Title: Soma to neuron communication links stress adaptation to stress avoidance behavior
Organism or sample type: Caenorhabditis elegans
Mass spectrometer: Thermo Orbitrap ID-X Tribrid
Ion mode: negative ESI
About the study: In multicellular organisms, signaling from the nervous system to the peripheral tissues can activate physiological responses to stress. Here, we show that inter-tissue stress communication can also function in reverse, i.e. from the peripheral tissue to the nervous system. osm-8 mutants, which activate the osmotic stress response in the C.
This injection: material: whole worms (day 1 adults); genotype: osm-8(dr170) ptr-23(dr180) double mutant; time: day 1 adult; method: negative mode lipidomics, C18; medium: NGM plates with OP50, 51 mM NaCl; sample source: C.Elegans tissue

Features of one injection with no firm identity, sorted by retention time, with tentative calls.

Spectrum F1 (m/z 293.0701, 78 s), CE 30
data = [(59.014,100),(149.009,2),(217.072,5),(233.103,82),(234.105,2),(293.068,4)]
Candidate ion formulas, none certain: C11H17O7S- (94% of fragment height). Top candidate: [M-H]- of C11H18O7S. Under C11H17O7S-: fragment formulas: 233.103 C10H17O6-, 217.072 C9H13O6-, 59.014 C2H3O2-. The spectrum may be mixed.

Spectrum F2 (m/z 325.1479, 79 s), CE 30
data = [(63.962,31),(177.095,100,"C8H17O2S- (loss of C9H8O2)")]
Best ion formula, uncertain: C17H25O4S-. Estimated probability 0.66. The spectrum may be mixed.

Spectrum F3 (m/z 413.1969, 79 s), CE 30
data = [(53.415,15),(57.705,16),(59.014,100,"C2H3O2-"),(70.569,14),(85.490,16),(124.581,16),(150.572,15)]
Best ion formula, uncertain: C24H29O6-. This scan alone may not settle the call. Estimated probability 0.83. The spectrum may be mixed.

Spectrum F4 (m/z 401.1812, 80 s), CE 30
data = [(53.444,18),(56.659,19),(59.014,100,"C2H3O2-"),(119.552,20),(120.269,17),(139.076,19,"C8H11O2-")]
Ion formula C19H29O9-; adduct and structure open. This scan alone may not settle the call. Estimated probability 0.94. The spectrum may be mixed.

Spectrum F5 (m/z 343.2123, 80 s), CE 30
data = [(59.014,100,"C2H3O2-"),(64.026,21),(87.009,29,"C3H3O3-"),(92.929,18),(93.983,19),(162.142,21),(163.069,26)]
Best ion formula, uncertain: C18H31O6-. Estimated probability 0.71. The spectrum may be mixed.

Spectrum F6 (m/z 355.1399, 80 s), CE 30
data = [(59.014,29,"C2H3O2-"),(92.024,12),(121.029,100,"C7H5O2-"),(183.143,15),(244.778,18)]
Best ion formula, uncertain: C17H23O8-. This scan alone may not settle the call. Estimated probability 0.83. The spectrum may be mixed.

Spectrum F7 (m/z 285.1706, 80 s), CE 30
data = [(57.035,39,"C3H5O-"),(59.014,100,"C2H3O2-"),(60.661,38),(117.012,37)]
Best ion formula, uncertain: C15H25O5-. Estimated probability 0.65. The spectrum may be mixed.

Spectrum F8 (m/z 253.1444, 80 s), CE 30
data = [(83.301,20),(103.349,24),(111.743,26),(124.337,24),(209.155,100,"C13H21O2- (loss of CO2)")]
Ion C14H21O4-, likely [M-H]- of C14H22O4; structure open. This scan alone may not settle the call. Estimated probability 0.72. The spectrum may be mixed.
Possible structures for C14H22O4 [M-H]- (probability): C=C1C(=O)OC(CCCCCCCC)C1C(=O)O, p=0.23 | 4-methyl-2-octyl-5-oxo-2H-furan-3-carboxylic acid, CCCCCCCCC1OC(=O)C(C)=C1C(=O)O, p=0.03 | none of these, p=0.74

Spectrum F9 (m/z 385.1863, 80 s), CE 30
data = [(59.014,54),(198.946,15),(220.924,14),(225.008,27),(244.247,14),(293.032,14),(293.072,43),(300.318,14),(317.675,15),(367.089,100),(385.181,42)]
Best ion formula, uncertain: C19H29O8-. This ion alone may not settle the call. Some main peaks are unassigned, so the spectrum may be mixed. The spectrum may be mixed.

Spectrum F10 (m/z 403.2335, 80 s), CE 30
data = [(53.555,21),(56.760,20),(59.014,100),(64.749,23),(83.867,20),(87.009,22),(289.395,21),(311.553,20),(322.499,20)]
Ion formula C20H35O8-; adduct and structure open. Some main peaks are unassigned, so the spectrum may be mixed. The spectrum may be mixed.

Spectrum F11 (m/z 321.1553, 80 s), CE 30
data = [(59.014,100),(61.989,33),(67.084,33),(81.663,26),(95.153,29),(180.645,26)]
Best ion formula, uncertain: C14H25O8-. Some main peaks are unassigned, so the spectrum may be mixed. The spectrum may be mixed.

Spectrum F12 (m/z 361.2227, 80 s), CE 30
data = [(59.014,100,"C2H3O2-"),(85.870,12),(97.082,12),(111.981,12,"C4O4-•"),(112.012,12),(113.061,14,"C6H9O2-"),(167.997,12),(211.167,13),(301.023,23)]
Ion formula C18H33O7-; adduct and structure open. This scan alone may not settle the call. Estimated probability 0.93. The spectrum may be mixed.

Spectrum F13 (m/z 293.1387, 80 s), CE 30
data = [(59.014,100,"C2H3O2-"),(149.010,2),(217.072,5),(233.103,82),(234.105,3),(293.139,3,"C16H21O5- precursor")]
Best ion formula, uncertain: C16H21O5-. Estimated probability 0.54. The spectrum may be mixed.

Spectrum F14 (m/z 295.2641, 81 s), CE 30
data = [(51.964,3),(59.014,100,"C2H3O2-"),(60.017,5),(61.018,3),(82.927,2),(230.984,3),(235.101,66),(236.104,4),(273.329,3),(295.265,32,"C19H35O2- precursor")]
Best ion formula, uncertain: C19H35O2-. This scan alone may not settle the call. Estimated probability 0.78. The spectrum may be mixed.

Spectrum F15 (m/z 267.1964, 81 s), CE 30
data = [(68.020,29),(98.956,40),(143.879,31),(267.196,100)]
Best ion formula, uncertain: C16H27O3-. This ion alone may not settle the call. The spectrum may be mixed.

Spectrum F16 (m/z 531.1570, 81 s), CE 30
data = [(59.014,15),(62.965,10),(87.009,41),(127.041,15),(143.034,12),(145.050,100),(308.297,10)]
Unassigned. The spectrum may be mixed.
